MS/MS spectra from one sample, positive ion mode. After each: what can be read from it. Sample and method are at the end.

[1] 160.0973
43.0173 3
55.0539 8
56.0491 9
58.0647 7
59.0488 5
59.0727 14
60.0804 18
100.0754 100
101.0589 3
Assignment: Precursor loses C2H4O2 to 100.0754. [M+H]+ of C7H13NO3, probably C2:0 N-Acyl 5-aminovaleric acid, CC(=O)NCCCCC(=O)O. A better scan would help confirm this. (p = 0.71). tR 9.3 min.
Candidates for C7H13NO3 [M+H]+, with the chance of each: C2:0 N-Acyl 5-aminovaleric acid, CC(=O)NCCCCC(=O)O (0.71); none of these (0.29)

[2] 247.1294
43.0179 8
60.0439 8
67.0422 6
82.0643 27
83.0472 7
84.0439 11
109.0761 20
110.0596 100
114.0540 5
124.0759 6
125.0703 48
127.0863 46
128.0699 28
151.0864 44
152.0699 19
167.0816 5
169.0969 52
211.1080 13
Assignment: Precursor loses 2 H2O to 211.1080. [M+H]+ of C10H18N2O5; a weak lead is 2,4-diacetamido-2,4,6-trideoxy-altrose, CC(=O)NC1C(C)OC(O)C(NC(C)=O)C1O or something close to it. (p = 0.51). tR 8.5 min.
Candidates for C10H18N2O5 [M+H]+, with the chance of each: 2,4-diacetamido-2,4,6-trideoxy-altrose, CC(=O)NC1C(C)OC(O)C(NC(C)=O)C1O (0.39); CC(=O)NC1C(O)OC(C)C(O)C1NC(C)=O (0.10); CC(=O)NC(C(O)O)C1OC(C)C1NC(C)=O (0.04); none of these (0.47)

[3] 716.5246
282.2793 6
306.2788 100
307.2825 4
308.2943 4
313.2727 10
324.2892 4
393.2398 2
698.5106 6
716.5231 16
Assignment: [M+H]+ of C39H74NO8P; a weak lead is LNAPE 16:0/N-18:2, CCCCCC=CCC=CCCCCCCCC(=O)NCCOP(=O)(O)OCC(O)COC(=O)CCCCCCCCCCCCCCC or something close to it. Class: Glycerophospholipids. (p = 0.68). tR 3.2 min.
Candidates for C39H74NO8P [M+H]+, with the chance of each: LNAPE 16:0/N-18:2, CCCCCC=CCC=CCCCCCCCC(=O)NCCOP(=O)(O)OCC(O)COC(=O)CCCCCCCCCCCCCCC (0.68); CCCCCC=CCC=CCCCCCCCC(=O)NCCOP(=O)(O)OCC(COCCCCCCCCCCCCCC)OC(C)=O (0.08); CCCCCC=CCC=CCCCCCCCC(=O)NCCOP(=O)(O)OCC(COCCCCCCCCCCC(C)C)OC(=O)CC (0.04); none of these (0.20)

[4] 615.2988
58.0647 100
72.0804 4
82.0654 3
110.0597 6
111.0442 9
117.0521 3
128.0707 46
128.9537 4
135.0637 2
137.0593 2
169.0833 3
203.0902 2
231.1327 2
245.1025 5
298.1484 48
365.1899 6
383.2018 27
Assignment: By mass alone: 128.0707 C6H10NO2+, 111.0442 C6H7O2+, 110.0597 C6H8NO+, 58.0647 C3H8N+. tR 16.5 min.

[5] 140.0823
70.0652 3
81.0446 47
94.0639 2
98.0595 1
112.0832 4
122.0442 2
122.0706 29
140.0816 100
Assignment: Precursor loses H2O to 122.0706. Main product ions: 122.0706 C6H8N3+, 81.0446 C4H5N2+, 70.0652 C4H8N+. [M+H]+ of C6H9N3O, probably 4-Amino-5-hydroxymethyl-2-methylpyrimidine, Cc1ncc(CO)c(=N)[nH]1. (p = 0.79). tR 7.7 min.
Candidates for C6H9N3O [M+H]+, with the chance of each: 4-Amino-5-hydroxymethyl-2-methylpyrimidine, Cc1ncc(CO)c(=N)[nH]1 (0.79); none of these (0.21)

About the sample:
Species: Mus musculus
MS platform: Agilent 6545 series quadrupole
Sample metadata: strain: C57BL/6; material: feces; treatment: naive, no treatment; mouse group: A; time: day 0
Dataset: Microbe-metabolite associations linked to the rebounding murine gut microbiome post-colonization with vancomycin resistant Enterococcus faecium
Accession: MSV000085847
